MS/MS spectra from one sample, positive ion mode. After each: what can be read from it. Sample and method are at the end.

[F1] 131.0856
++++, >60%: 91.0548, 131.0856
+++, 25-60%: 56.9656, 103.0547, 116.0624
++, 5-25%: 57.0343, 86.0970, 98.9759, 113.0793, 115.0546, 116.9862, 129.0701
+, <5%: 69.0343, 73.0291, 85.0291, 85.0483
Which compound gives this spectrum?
Neutral losses: C2H4 to 103.0547. Low-mass fragments fit 129.0701 C10H9+, 115.0546 C9H7+, 103.0547 C8H7+, 91.0548 C7H7+. Often a marker: 91.0548 (benzyl or tropylium); isomers are possible. CE 27.5.

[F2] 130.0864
++++, >60%: 112.0761 [C6H10NO+]
+++, 25-60%: 69.0343 [C4H5O+], 72.0816 [C4H10N+], 84.0814 [C5H10N+]
++, 5-25%: 55.0300, 55.0551 [C4H7+], 56.0503 [C3H6N+], 56.9657, 59.0612, 69.0707 [C5H9+], 70.0659 [C4H8N+], 71.9300, 84.0451 [C4H6NO+], 85.0767, 113.0713, 125.9610, 130.0863 [C6H12NO2+ (precursor)]
+, <5%: 72.0451 [C3H6NO+], 82.0658 [C5H8N+], 87.0922, 88.0765 [C4H10NO+], 90.0429, 103.0554, 112.0511, 113.0793
Which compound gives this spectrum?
Ion C6H12NO2+, likely [M+H]+ of C6H11NO2; structure open. (p = 0.73). CE 27.5.
Candidates for C6H11NO2 [M+H]+, with the chance of each: 1-(2-Hydroxyethyl)pyrrolidin-2-one, O=C1CCCN1CCO 0.14; not listed 0.86

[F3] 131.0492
++++, >60%: 103.0547 [C8H7+]
++, 5-25%: 56.9657, 91.0548, 95.0497, 131.0493 [C9H7O+ (precursor)]
Best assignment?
Best ion formula, uncertain: C9H7O+. This spectrum alone may not be enough to confirm it. (p = 0.83). CE 27.5.
Candidates for C9H8O2 [M+H-H2O]+, with the chance of each: Cinnamic acid, O=C(O)C=Cc1ccccc1 0.30; not listed 0.70

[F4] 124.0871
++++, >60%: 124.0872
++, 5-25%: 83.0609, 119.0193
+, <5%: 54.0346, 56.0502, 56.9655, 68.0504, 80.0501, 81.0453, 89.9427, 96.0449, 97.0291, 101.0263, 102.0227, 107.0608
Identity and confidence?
Best ion formula, uncertain: C6H10N3+. CE 27.5.

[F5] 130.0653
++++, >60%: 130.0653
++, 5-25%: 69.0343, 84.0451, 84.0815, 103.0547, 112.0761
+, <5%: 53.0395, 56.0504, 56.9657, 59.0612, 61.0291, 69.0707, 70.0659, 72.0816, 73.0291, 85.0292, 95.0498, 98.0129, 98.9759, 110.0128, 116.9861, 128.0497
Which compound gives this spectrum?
Best ion formula, uncertain: C9H8N+. This spectrum alone may not be enough to confirm it. CE 27.5.

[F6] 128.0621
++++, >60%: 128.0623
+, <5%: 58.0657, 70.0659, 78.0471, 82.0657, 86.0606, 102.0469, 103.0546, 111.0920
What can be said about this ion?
Not annotated. CE 27.5.

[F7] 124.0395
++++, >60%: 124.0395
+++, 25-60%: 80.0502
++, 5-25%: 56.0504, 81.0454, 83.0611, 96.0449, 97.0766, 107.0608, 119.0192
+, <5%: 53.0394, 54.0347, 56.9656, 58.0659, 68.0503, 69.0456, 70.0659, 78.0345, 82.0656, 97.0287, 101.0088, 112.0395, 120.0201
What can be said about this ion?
Likely nicotinic acid, O=C(O)c1cccnc1 (C6H5NO2, [M+H]+). CE 27.5.

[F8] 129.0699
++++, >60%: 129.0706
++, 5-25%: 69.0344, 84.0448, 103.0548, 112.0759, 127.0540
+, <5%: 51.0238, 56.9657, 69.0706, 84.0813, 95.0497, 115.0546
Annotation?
Low-mass fragments fit 115.0546 C9H7+, 103.0548 C8H7+. CE 27.5.

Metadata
Organism listed for the study: Taraxacum mongolicum
Acquired on: Q Exactive
Dataset: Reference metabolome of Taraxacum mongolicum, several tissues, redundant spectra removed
